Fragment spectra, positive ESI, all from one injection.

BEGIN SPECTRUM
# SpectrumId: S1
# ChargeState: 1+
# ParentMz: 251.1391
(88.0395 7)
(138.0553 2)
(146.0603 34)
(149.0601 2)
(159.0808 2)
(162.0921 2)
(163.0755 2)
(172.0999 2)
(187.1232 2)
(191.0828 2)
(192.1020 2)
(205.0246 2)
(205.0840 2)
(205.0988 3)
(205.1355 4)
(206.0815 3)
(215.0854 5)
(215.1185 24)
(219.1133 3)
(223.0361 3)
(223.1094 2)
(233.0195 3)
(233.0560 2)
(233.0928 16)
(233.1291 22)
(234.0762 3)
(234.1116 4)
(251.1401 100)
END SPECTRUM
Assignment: C13H19N2O3+; most likely C13H18N2O3 as [M+H]+. No structure assigned. RT = 2.4 min.
Peak formulas, by exact mass: 88.0395: C3H6NO2+ | 138.0553: C7H8NO2+ | 146.0603: C9H8NO+ | 149.0601: C9H9O2+ | 159.0808: C11H11O+ (loss of C2H8N2O2) | 162.0921: C10H12NO+ (loss of C3H7NO2) | 163.0755: C10H11O2+ (loss of C3H8N2O) | 187.1232: C12H15N2+ (loss of CH2O2 + H2O) | 192.1020: C11H14NO2+ (loss of C2H5NO) | 206.0815: C11H12NO3+ (loss of C2H7N) | 215.1185: C13H15N2O+ (loss of 2 H2O) | 219.1133: C12H15N2O2+ (loss of CH4O) | 233.1291: C13H17N2O2+ (loss of H2O) | 251.1401: C13H19N2O3+ (precursor)

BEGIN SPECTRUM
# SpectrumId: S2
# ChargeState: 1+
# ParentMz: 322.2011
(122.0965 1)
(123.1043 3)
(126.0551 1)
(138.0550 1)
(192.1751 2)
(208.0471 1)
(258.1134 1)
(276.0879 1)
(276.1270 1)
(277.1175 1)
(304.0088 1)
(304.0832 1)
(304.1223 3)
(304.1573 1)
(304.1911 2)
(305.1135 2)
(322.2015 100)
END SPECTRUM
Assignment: Ion formula probably C18H28NO4+. This scan alone may not settle the call. RT = 2.4 min

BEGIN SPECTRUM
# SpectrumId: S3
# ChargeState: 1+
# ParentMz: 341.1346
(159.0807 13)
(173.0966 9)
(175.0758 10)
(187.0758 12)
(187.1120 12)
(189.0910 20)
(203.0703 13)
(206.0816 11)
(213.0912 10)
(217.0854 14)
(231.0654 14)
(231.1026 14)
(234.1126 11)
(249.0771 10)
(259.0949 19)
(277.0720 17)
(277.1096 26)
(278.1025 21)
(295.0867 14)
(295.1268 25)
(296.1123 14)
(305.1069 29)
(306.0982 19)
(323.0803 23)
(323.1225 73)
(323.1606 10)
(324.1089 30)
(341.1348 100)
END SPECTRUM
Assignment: The ion is C15H21N2O7+. RT = 2.4 min.
Peak formulas, by exact mass: 159.0807: C11H11O+ | 173.0966: C12H13O+ | 175.0758: C11H11O2+ | 187.0758: C12H11O2+ | 187.1120: C13H15O+ | 189.0910: C12H13O2+ | 203.0703: C12H11O3+ | 206.0816: C11H12NO3+ | 213.0912: C14H13O2+ | 217.0854: C13H13O3+ | 231.0654: C13H11O4+ | 231.1026: C14H15O3+ | 234.1126: C13H16NO3+ | 249.0771: C13H13O5+ (loss of C2H8N2O2) | 277.0720: C14H13O6+ (loss of CH8N2O) | 278.1025: C14H16NO5+ (loss of CH5NO2) | 296.1123: C14H18NO6+ (loss of CH3NO) | 306.0982: C15H16NO6+ (loss of H2O + NH3) | 324.1089: C15H18NO7+ (loss of NH3) | 341.1348: C15H21N2O7+ (precursor)

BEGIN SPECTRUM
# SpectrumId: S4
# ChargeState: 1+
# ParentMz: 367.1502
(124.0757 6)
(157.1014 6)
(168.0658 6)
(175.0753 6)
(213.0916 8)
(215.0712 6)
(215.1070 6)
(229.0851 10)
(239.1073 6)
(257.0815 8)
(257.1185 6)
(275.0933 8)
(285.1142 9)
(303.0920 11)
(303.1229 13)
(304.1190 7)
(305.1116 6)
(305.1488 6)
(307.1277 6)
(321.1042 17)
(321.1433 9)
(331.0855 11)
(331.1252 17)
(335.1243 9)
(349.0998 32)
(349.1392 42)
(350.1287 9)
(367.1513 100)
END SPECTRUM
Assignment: The ion is C17H23N2O7+. This scan alone may not settle the call. RT = 2.4 min.
Peak formulas, by exact mass: 124.0757: C7H10NO+ | 157.1014: C12H13+ | 168.0658: C8H10NO3+ | 175.0753: C11H11O2+ | 213.0916: C14H13O2+ | 215.0712: C13H11O3+ | 215.1070: C14H15O2+ | 239.1073: C16H15O2+ | 257.0815: C15H13O4+ | 257.1185: C16H17O3+ | 304.1190: C16H18NO5+ (loss of CH5NO2) | 305.1488: C16H21N2O4+ (loss of CH2O3) | 335.1243: C16H19N2O6+ (loss of CH4O) | 349.1392: C17H21N2O6+ (loss of H2O) | 367.1513: C17H23N2O7+ (precursor)

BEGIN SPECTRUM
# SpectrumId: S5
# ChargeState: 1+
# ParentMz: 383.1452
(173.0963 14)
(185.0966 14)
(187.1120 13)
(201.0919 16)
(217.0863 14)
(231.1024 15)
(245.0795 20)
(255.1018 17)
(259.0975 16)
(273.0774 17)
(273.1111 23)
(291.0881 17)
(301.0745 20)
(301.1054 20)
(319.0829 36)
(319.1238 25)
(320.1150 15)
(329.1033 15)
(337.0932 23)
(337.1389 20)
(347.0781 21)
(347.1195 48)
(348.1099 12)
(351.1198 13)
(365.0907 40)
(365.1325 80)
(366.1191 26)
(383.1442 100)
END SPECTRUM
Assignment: Ion formula probably C17H23N2O8+. RT = 2.4 min.
Peak formulas, by exact mass: 173.0963: C12H13O+ | 185.0966: C13H13O+ | 187.1120: C13H15O+ | 201.0919: C13H13O2+ | 217.0863: C13H13O3+ | 231.1024: C14H15O3+ | 255.1018: C16H15O3+ | 259.0975: C15H15O4+ | 273.0774: C15H13O5+ | 319.0829: C16H15O7+ (loss of CH8N2O) | 337.0932: C16H17O8+ (loss of CH6N2) | 337.1389: C16H21N2O6+ (loss of CH2O2) | 348.1099: C17H18NO7+ (loss of H2O + NH3) | 351.1198: C16H19N2O7+ (loss of CH4O) | 366.1191: C17H20NO8+ (loss of NH3) | 383.1442: C17H23N2O8+ (precursor)

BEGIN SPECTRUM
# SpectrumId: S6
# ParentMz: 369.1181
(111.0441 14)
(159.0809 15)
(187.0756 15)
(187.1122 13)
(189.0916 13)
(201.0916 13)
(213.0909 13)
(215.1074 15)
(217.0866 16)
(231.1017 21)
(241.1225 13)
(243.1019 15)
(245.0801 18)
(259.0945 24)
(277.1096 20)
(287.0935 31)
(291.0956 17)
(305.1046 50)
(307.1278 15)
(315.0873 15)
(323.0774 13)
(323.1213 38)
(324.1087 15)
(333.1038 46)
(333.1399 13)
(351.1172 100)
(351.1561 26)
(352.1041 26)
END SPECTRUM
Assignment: Ion formula probably C17H21O9+. This scan alone may not settle the call. RT = 2.5 min

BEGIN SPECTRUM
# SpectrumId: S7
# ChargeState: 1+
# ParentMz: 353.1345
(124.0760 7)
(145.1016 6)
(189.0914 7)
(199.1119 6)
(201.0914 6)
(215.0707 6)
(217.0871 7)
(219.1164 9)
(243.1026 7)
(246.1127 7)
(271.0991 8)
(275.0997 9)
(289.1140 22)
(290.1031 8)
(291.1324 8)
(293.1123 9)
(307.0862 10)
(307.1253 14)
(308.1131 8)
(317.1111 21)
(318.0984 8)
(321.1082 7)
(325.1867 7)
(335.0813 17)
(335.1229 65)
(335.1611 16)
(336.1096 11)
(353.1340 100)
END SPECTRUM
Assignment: Ion formula probably C16H21N2O7+. RT = 2.5 min.
Peak formulas, by exact mass: 124.0760: C7H10NO+ | 145.1016: C11H13+ | 189.0914: C12H13O2+ | 199.1119: C14H15O+ | 201.0914: C13H13O2+ | 215.0707: C13H11O3+ | 217.0871: C13H13O3+ | 243.1026: C15H15O3+ | 246.1127: C14H16NO3+ | 275.0997: C11H17NO7+• | 290.1031: C15H16NO5+ (loss of CH5NO2) | 293.1123: C14H17N2O5+ (loss of C2H4O2) | 308.1131: C15H18NO6+ (loss of CH3NO) | 318.0984: C16H16NO6+ (loss of H2O + NH3) | 321.1082: C15H17N2O6+ (loss of CH4O) | 335.1229: C16H19N2O6+ (loss of H2O) | 336.1096: C16H18NO7+ (loss of NH3) | 353.1340: C16H21N2O7+ (precursor)

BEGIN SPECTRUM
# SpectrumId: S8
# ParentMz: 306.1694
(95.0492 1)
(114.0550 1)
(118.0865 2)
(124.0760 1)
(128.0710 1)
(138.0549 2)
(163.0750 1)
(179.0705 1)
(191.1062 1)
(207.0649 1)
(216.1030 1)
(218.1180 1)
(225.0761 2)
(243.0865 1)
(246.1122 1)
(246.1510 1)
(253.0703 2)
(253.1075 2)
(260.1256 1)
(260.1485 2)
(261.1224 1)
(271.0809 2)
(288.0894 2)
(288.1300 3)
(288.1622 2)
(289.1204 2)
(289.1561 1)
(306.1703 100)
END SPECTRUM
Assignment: Small ions: 138.0549 C7H8NO2+, 128.0710 C6H10NO2+, 124.0760 C7H10NO+, 118.0865 C5H12NO2+, 114.0550 C5H8NO2+, 95.0492 C6H7O+. No formula scored well. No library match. RT = 2.5 min

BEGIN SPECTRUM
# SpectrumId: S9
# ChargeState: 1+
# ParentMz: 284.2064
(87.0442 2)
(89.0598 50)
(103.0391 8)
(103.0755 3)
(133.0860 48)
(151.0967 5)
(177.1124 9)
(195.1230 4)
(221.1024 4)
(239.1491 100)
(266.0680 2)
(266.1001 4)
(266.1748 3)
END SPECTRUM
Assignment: [M+NH4]+ of C12H26O6; best candidate, uncertain: 3,6,9,12,15-Pentaoxaheptadecan-1-ol, CCOCCOCCOCCOCCOCCO. RT = 2.5 min.
Candidates for C12H26O6 [M+NH4]+, with the chance of each: 3,6,9,12,15-Pentaoxaheptadecan-1-ol, CCOCCOCCOCCOCCOCCO, p=0.53 | something else, p=0.47
Peak formulas, by exact mass: 89.0598: C4H9O2+ | 103.0391: C4H7O3+ | 133.0860: C6H13O3+ | 151.0967: C6H15O4+ | 239.1491: C10H23O6+ (loss of C2H7N)

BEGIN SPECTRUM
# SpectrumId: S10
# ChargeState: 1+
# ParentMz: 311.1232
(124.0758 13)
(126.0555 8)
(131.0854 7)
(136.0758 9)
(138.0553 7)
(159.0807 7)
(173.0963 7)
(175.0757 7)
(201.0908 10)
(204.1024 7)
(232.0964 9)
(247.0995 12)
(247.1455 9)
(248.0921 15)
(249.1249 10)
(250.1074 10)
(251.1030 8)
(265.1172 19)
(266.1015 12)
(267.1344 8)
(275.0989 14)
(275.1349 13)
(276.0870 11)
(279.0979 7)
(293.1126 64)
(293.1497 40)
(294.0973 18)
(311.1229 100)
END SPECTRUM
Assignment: C14H19N2O6+; most likely C14H18N2O6 as [M+H]+. No structure assigned. RT = 2.5 min.
Peak formulas, by exact mass: 124.0758: C7H10NO+ | 126.0555: C6H8NO2+ | 131.0854: C10H11+ | 136.0758: C8H10NO+ | 138.0553: C7H8NO2+ | 159.0807: C11H11O+ | 173.0963: C12H13O+ | 175.0757: C11H11O2+ | 201.0908: C13H13O2+ | 204.1024: C12H14NO2+ | 232.0964: C13H14NO3+ (loss of CH5NO3) | 248.0921: C13H14NO4+ (loss of CH5NO2) | 250.1074: C13H16NO4+ (loss of CH3NO2) | 251.1030: C12H15N2O4+ (loss of C2H4O2) | 266.1015: C13H16NO5+ (loss of CH3NO) | 267.1344: C13H19N2O4+ (loss of CO2) | 276.0870: C14H14NO5+ (loss of H2O + NH3) | 279.0979: C13H15N2O5+ (loss of CH4O) | 293.1126: C14H17N2O5+ (loss of H2O) | 294.0973: C14H16NO6+ (loss of NH3) | 311.1229: C14H19N2O6+ (precursor)

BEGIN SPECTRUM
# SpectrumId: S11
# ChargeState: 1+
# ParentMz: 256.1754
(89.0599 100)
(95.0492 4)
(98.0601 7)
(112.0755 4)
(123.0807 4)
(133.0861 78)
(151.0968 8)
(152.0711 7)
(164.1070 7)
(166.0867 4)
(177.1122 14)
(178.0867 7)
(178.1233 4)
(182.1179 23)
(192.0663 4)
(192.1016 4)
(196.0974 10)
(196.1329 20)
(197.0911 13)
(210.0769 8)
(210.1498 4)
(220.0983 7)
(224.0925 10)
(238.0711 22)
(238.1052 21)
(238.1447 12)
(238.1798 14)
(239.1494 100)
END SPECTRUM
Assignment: [M+NH4]+ of C10H22O6; probably pentaethylene glycol, OCCOCCOCCOCCOCCO or a near isomer. RT = 2.5 min.
Candidates for C10H22O6 [M+NH4]+, with the chance of each: pentaethylene glycol, OCCOCCOCCOCCOCCO, p=0.37 | something else, p=0.63
Peak formulas, by exact mass: 89.0599: C4H9O2+ | 133.0861: C6H13O3+ | 151.0968: C6H15O4+ | 177.1122: C8H17O4+ (loss of C2H9NO2) | 239.1494: C10H23O6+ (loss of NH3)

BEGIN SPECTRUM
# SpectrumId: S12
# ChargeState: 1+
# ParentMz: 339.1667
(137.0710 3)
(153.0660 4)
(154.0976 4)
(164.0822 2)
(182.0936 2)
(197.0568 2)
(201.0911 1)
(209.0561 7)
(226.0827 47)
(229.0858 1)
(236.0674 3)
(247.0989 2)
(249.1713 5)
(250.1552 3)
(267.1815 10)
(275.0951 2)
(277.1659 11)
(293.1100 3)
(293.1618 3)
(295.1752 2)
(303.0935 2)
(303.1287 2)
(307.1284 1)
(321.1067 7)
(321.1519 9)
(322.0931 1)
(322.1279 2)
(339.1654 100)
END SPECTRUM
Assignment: Ion formula probably C15H23N4O5+. RT = 2.5 min.
Peak formulas, by exact mass: 137.0710: C7H9N2O+ | 153.0660: C7H9N2O2+ | 154.0976: C7H12N3O+ | 197.0568: C8H9N2O4+ | 209.0561: C9H9N2O4+ | 226.0827: C9H12N3O4+ | 236.0674: C10H10N3O4+ | 249.1713: C13H21N4O+ (loss of C2H2O4) | 250.1552: C13H20N3O2+ (loss of C2H3NO3) | 267.1815: C13H23N4O2+ (loss of C2O3) | 277.1659: C14H21N4O2+ (loss of CH2O3) | 293.1618: C14H21N4O3+ (loss of CH2O2) | 339.1654: C15H23N4O5+ (precursor)

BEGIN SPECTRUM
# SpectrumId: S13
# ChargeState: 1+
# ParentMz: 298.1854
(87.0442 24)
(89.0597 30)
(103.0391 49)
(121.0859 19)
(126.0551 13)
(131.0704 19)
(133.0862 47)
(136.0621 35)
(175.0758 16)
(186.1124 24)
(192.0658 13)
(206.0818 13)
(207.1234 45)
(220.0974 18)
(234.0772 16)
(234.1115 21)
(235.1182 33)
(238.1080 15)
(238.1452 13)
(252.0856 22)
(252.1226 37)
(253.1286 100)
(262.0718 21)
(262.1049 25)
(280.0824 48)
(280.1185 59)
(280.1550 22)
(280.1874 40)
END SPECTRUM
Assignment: The ion is C12H28NO7+. RT = 2.5 min

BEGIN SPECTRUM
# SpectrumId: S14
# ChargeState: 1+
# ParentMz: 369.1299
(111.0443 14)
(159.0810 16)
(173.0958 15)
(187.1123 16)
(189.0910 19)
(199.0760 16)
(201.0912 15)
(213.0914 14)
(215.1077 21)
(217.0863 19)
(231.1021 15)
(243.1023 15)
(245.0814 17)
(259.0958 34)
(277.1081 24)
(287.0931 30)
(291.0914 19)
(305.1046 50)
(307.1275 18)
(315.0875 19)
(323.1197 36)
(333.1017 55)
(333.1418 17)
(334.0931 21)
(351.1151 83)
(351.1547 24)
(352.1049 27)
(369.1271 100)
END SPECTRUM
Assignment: Mass differences fit H2O + NH3 to 334.0931. Small ions: 111.0443 C6H7O2+. No formula scored well. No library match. RT = 2.5 min

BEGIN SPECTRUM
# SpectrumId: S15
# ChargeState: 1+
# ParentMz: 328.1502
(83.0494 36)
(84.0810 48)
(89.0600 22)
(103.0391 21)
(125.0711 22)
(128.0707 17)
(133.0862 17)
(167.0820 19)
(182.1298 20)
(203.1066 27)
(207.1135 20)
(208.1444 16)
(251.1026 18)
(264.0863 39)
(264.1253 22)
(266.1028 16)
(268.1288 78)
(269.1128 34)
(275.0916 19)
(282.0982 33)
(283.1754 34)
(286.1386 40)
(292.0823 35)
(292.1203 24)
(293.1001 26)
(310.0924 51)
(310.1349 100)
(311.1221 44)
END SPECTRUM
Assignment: Mass differences fit C2H4O2 to 268.1288, C8H13NO5 to 125.0711. Small ions: 167.0820 C8H11N2O2+, 133.0862 C6H13O3+, 128.0707 C6H10NO2+, 125.0711 C6H9N2O+, 103.0391 C4H7O3+, 89.0600 C4H9O2+, 84.0810 C5H10N+, 83.0494 C5H7O+. No formula scored well. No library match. RT = 2.6 min

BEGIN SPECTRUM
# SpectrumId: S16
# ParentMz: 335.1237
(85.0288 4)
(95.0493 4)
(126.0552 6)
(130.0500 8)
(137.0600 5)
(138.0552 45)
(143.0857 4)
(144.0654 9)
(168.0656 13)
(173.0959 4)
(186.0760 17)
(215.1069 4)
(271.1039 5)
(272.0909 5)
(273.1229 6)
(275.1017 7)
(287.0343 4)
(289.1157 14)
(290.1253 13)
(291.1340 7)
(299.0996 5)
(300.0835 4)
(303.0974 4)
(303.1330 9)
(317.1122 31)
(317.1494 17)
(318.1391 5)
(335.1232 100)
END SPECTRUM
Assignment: Ion formula probably C16H19N2O6+. Another ion of the same compound would help confirm this. RT = 2.6 min.
Peak formulas, by exact mass: 85.0288: C4H5O2+ | 95.0493: C6H7O+ | 126.0552: C6H8NO2+ | 130.0500: C5H8NO3+ | 137.0600: C8H9O2+ | 138.0552: C7H8NO2+ | 143.0857: C11H11+ | 144.0654: C6H10NO3+ | 168.0656: C8H10NO3+ | 173.0959: C12H13O+ | 186.0760: C8H12NO4+ | 215.1069: C14H15O2+ | 273.1229: C15H17N2O3+ (loss of CH2O3) | 290.1253: C15H18N2O4+• | 291.1340: C15H19N2O4+ (loss of CO2) | 303.0974: C15H15N2O5+ (loss of CH4O) | 317.1122: C16H17N2O5+ (loss of H2O) | 335.1232: C16H19N2O6+ (precursor)

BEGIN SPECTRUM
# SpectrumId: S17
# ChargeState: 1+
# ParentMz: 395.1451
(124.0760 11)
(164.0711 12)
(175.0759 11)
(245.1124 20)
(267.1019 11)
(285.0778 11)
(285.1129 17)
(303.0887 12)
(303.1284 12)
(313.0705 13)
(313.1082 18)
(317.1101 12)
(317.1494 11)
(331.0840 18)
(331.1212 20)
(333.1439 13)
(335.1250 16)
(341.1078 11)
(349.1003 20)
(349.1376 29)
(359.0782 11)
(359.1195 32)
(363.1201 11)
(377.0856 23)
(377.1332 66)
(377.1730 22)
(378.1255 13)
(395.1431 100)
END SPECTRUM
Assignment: Mass differences fit CH4O to 363.1201, C2H4O2 to 335.1250. Small ions: 124.0760 C7H10NO+. Tentative formulas, best first: C19H24FN2O4S+ (score 0.11, explains 61%). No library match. RT = 2.6 min

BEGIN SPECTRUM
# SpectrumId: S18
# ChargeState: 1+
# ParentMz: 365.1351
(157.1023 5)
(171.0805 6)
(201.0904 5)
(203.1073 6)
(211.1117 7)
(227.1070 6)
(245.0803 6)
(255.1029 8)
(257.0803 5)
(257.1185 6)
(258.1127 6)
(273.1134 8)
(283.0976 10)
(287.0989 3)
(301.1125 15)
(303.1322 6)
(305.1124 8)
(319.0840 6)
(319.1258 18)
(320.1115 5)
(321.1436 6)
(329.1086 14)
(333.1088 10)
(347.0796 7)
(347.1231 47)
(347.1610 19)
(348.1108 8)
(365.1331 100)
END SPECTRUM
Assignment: Ion formula probably C17H21N2O7+. Another ion of the same compound would help confirm this. RT = 2.7 min.
Peak formulas, by exact mass: 157.1023: C12H13+ | 171.0805: C12H11O+ | 201.0904: C13H13O2+ | 203.1073: C13H15O2+ | 211.1117: C15H15O+ | 227.1070: C15H15O2+ | 245.0803: C14H13O4+ | 255.1029: C16H15O3+ | 257.0803: C15H13O4+ | 257.1185: C16H17O3+ | 258.1127: C15H16NO3+ | 273.1134: C16H17O4+ (loss of CH4N2O3) | 305.1124: C15H17N2O5+ (loss of C2H4O2) | 321.1436: C16H21N2O5+ (loss of CO2) | 333.1088: C16H17N2O6+ (loss of CH4O) | 347.1231: C17H19N2O6+ (loss of H2O) | 365.1331: C17H21N2O7+ (precursor)

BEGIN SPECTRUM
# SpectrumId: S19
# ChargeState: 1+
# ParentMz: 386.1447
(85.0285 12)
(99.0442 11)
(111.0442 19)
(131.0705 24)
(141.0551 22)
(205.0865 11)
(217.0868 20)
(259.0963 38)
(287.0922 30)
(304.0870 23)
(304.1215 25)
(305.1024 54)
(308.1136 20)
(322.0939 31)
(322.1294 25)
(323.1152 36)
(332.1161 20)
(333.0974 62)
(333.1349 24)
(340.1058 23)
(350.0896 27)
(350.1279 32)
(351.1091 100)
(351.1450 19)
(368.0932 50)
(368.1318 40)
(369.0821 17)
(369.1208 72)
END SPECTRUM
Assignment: Ion formula probably C17H24NO9+. Another ion of the same compound would help confirm this. RT = 2.7 min.
Peak formulas, by exact mass: 85.0285: C4H5O2+ | 99.0442: C5H7O2+ | 111.0442: C6H7O2+ | 131.0705: C6H11O3+ | 141.0551: C7H9O3+ | 205.0865: C12H13O3+ | 217.0868: C13H13O3+ | 259.0963: C15H15O4+ | 287.0922: C16H15O5+ (loss of CH9NO4) | 305.1024: C16H17O6+ (loss of CH7NO3) | 308.1136: C15H18NO6+ (loss of C2H6O3) | 322.0939: C15H16NO7+ (loss of C2H8O2) | 322.1294: C16H20NO6+ (loss of CH2O2 + H2O) | 333.0974: C17H17O7+ (loss of 2 H2O + NH3) | 351.1091: C17H19O8+ (loss of H2O + NH3)

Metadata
Source given for the study: environmental samples
Instrument: Q-Exactive
Preparation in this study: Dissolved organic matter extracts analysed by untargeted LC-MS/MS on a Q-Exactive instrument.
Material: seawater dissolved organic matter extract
Method: Q-Exactive LC-MS/MS
Data set: DOM Scripps Pier - 02162016
Accession: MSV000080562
